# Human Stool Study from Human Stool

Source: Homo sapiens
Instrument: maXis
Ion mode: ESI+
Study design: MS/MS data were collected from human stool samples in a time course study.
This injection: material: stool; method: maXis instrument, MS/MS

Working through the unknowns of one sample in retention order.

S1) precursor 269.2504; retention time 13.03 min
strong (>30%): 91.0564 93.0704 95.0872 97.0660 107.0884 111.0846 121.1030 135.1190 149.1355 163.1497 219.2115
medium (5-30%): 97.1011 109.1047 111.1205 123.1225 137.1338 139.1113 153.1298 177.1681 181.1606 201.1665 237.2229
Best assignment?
Tentatively the lipid FA 16:1 methyl ester (C17H32O2, [M+H]+). Much of the strong signal is not assigned to this ion.

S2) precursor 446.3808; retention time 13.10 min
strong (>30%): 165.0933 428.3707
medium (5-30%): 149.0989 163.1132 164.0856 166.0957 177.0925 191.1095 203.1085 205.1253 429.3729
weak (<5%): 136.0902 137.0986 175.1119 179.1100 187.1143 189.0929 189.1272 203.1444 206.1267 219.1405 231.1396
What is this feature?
Mass differences fit H2O to 428.3707. Ranked ion formulas (unconfirmed): C25H52NO5+ (score 0.66, explains 75%). If right, neutral C25H51NO5, [M+H]+. Assuming C25H52NO5+: main product ions: 428.3707 C25H50NO4+, 205.1253 C13H17O2+, 191.1095 C12H15O2+, 177.0925 C11H13O2+, 165.0933 C10H13O2+, 163.1132 C11H15O+. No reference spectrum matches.

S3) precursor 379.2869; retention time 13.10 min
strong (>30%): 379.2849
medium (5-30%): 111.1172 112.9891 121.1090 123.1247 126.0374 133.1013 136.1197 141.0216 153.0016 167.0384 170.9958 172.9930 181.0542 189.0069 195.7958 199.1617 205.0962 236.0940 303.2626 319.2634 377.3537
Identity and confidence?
Mass differences fit C2H4O2 to 319.2634. Fragments with one fitting formula: 111.1172 C8H15+. No confident formula. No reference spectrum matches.

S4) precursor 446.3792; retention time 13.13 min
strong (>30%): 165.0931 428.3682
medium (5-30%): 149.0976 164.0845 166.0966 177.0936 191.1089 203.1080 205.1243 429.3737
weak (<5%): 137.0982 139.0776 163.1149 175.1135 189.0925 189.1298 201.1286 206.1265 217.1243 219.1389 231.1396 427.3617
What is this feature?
Mass differences fit H2O to 428.3682. Ranked ion formulas (unconfirmed): C27H48N3O2+ (score 0.36, explains 93%). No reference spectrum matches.

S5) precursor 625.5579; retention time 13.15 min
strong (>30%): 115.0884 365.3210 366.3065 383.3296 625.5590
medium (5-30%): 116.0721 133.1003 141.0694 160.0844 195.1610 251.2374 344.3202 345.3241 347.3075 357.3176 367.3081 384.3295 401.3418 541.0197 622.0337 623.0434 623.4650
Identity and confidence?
Ion C37H73N2O5+, likely [M+H]+ of C37H72N2O5; structure open. (p = 0.94).
Ranked candidates for C37H72N2O5 [M+H]+: Ornithine-containing lipid, CC(C)CCCCCCCCCCCC(=O)OC(CCCCCCCCCCCC(C)C)CC(=O)NC(CCCN)C(=O)O: 0.13 | other: 0.87
Fragment ions: m/z 625.5590 C37H73N2O5+ (precursor) | m/z 401.3418 C22H45N2O4+ | m/z 383.3296 C22H43N2O3+ | m/z 365.3210 C22H41N2O2+ | m/z 344.3202 C20H42NO3+ | m/z 251.2374 C17H31O+ | m/z 141.0694 C11H9+ | m/z 133.1003 C10H13+ | m/z 116.0721 C5H10NO2+ | m/z 115.0884 C5H11N2O+

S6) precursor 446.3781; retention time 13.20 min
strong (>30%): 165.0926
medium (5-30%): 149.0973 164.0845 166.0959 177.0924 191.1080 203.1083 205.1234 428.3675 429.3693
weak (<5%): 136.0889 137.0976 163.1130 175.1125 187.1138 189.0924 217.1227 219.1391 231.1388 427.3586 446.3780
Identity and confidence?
Mass differences fit H2O to 428.3675. Ranked ion formulas (unconfirmed): C27H48N3O2+ (score 0.55, explains 94%). If right, neutral C27H47N3O2, [M+H]+. Assuming C27H48N3O2+: main product ions: 428.3675 C27H46N3O+, 205.1234 C13H17O2+, 203.1083 C13H15O2+, 191.1080 C12H15O2+, 177.0924 C11H13O2+, 165.0926 C10H13O2+, 149.0973 C10H13O+. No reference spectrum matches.

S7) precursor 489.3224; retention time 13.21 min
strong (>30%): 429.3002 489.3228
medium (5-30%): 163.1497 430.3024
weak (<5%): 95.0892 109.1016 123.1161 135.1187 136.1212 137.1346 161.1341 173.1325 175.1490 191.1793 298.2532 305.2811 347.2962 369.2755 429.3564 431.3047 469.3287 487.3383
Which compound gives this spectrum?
Best ion formula, uncertain: C27H46NaO6+. A better scan would help confirm this. (p = 0.76).
Fragment ions: m/z 489.3228 C27H46NaO6+ (precursor) | m/z 429.3002 C25H42NaO4+ | m/z 369.2755 C23H38NaO2+ | m/z 305.2811 C19H38NaO+ | m/z 175.1490 C13H19+ | m/z 163.1497 C12H19+ | m/z 161.1341 C12H17+ | m/z 137.1346 C10H17+ | m/z 135.1187 C10H15+ | m/z 109.1016 C8H13+

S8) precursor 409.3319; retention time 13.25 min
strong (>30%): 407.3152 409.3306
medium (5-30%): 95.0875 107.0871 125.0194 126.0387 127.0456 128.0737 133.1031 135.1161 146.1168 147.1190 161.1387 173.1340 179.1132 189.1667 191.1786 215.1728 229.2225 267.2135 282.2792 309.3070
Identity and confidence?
Fragments with one fitting formula: 107.0871 C8H11+, 95.0875 C7H11+. No confident formula. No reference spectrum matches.

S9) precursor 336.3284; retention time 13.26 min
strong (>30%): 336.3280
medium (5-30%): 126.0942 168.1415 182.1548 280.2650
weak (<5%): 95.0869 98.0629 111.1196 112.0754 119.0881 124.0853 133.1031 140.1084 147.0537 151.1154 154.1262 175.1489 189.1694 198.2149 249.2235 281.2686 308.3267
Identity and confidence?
Best ion formula, uncertain: C22H42NO+. A better scan would help confirm this.

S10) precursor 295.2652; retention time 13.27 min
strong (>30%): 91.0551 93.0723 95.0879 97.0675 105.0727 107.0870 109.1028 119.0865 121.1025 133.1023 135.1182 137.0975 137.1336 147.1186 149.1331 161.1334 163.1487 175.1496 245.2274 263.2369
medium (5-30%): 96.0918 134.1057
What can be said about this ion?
The ion is C19H35O2+. (p = 1.00).
Fragment ions: m/z 263.2369 C18H31O+ | m/z 245.2274 C18H29+ | m/z 163.1487 C12H19+ | m/z 161.1334 C12H17+ | m/z 149.1331 C11H17+ | m/z 147.1186 C11H15+ | m/z 137.1336 C10H17+ | m/z 137.0975 C9H13O+ | m/z 135.1182 C10H15+ | m/z 133.1023 C10H13+ | m/z 121.1025 C9H13+ | m/z 119.0865 C9H11+ | m/z 109.1028 C8H13+ | m/z 107.0870 C8H11+ | m/z 91.0551 C7H7+

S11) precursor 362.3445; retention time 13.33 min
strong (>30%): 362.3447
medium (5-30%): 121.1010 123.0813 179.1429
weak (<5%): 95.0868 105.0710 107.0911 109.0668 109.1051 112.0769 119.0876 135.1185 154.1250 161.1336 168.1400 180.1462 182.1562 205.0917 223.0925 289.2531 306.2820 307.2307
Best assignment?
Best ion formula, uncertain: C24H44NO+. A better scan would help confirm this. (p = 0.68).
Fragment ions: m/z 362.3447 C24H44NO+ (precursor) | m/z 306.2820 C20H36NO+ | m/z 289.2531 C20H33O+ | m/z 182.1562 C11H20NO+ | m/z 179.1429 C12H19O+ | m/z 168.1400 C10H18NO+ | m/z 161.1336 C12H17+ | m/z 154.1250 C9H16NO+ | m/z 135.1185 C10H15+ | m/z 123.0813 C8H11O+ | m/z 121.1010 C9H13+ | m/z 119.0876 C9H11+ | m/z 112.0769 C6H10NO+ | m/z 109.0668 C7H9O+ | m/z 105.0710 C8H9+ | m/z 95.0868 C7H11+

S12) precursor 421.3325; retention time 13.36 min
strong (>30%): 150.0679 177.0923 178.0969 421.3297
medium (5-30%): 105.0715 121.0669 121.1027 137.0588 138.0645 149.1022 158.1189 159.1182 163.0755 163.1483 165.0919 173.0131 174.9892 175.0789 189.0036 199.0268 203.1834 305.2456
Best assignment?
Best ion formula, uncertain: C26H45O4+.

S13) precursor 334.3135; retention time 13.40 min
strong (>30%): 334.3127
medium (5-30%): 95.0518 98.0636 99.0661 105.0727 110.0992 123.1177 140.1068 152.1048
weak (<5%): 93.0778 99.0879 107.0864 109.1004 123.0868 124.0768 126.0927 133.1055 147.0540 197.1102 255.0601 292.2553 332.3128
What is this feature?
Best ion formula, uncertain: C22H40NO+. A better scan would help confirm this.

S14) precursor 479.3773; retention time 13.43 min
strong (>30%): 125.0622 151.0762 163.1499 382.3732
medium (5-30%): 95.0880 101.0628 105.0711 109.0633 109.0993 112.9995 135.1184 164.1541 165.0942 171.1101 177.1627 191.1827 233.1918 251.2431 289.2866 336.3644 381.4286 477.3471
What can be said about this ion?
Fragments with one fitting formula: 163.1499 C12H19+, 135.1184 C10H15+. No confident formula. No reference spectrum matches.

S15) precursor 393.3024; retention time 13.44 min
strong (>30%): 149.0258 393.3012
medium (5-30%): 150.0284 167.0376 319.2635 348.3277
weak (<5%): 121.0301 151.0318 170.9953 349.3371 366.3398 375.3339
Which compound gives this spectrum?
Best ion formula, uncertain: C22H42NaO4+. A better scan would help confirm this. Much of the strong signal is not assigned to this ion.

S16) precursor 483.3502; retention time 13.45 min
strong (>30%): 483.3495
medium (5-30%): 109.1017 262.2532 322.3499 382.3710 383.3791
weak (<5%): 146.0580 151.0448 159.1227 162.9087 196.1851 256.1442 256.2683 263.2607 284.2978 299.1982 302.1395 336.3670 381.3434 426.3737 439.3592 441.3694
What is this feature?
Mass differences fit CO2 to 439.3592. No confident formula. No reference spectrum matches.

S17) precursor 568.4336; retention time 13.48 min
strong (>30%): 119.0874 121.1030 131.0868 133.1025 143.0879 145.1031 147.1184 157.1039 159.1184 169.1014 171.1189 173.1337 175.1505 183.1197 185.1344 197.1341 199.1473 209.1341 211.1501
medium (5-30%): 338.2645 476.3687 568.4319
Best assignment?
Fragments with one fitting formula: 121.1030 C9H13+. Ranked ion formulas (unconfirmed): C36H58NO4+ (score 0.16, explains 94%); C31H58N3O6+ (score 0.11, explains 94%). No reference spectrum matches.

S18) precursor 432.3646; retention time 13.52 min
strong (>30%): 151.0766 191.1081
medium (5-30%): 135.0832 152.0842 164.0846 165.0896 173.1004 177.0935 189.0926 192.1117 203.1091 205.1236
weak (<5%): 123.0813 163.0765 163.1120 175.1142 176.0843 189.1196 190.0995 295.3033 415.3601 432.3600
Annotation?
Ranked ion formulas (unconfirmed): C24H50NO5+ (score 0.14, explains 81%). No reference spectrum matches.

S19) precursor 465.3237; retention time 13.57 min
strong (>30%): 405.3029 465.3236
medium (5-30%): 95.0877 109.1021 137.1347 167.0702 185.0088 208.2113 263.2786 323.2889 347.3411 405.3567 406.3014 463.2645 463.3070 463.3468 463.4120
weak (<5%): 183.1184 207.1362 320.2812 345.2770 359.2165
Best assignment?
Mass differences fit C2H4O2 to 405.3029. Fragments with one fitting formula: 137.1347 C10H17+, 109.1021 C8H13+, 95.0877 C7H11+. No confident formula. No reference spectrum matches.

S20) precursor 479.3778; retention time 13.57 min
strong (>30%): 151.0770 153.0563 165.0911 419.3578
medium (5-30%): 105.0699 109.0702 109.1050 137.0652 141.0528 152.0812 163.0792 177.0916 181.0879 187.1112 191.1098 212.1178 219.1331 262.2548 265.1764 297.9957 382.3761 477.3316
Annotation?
Mass differences fit C2H4O2 to 419.3578. No confident formula. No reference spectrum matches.

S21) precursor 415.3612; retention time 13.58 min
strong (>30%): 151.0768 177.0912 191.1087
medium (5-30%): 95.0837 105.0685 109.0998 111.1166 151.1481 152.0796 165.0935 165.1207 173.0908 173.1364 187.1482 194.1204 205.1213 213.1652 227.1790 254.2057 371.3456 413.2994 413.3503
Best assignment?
Best ion formula, uncertain: C28H47O2+. A better scan would help confirm this.

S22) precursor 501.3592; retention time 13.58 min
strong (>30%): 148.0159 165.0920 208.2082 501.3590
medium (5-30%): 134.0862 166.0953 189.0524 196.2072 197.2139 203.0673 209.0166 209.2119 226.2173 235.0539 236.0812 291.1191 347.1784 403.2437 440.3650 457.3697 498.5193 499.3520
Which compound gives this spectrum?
Mass differences fit CO2 to 457.3697. No confident formula. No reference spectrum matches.
